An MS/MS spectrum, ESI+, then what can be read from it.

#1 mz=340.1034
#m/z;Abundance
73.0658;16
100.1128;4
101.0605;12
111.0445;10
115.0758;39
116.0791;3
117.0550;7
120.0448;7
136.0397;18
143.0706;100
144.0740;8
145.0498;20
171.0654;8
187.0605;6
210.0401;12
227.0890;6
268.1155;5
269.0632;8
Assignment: Fragments with one fitting formula: 117.0550 C5H9O3+, 101.0605 C5H9O2+, 73.0658 C4H9O+. Ranked ion formulas (unconfirmed): C15H18NO8+, score 0.62. Elutes at 260 s.

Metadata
Source: Fusarium fujikuroi
Instrument: Q Exactive
Medium: high-nitrogen ICI medium (60 mM NH4NO3)
Treatment: conditioned medium of R. solanacearum ΔrmyA mutant (no ralsolamycin)
Material: culture extract
Dataset: Fusarium
Keywords: Co-Culture 10% ICI 100% ICI
Repository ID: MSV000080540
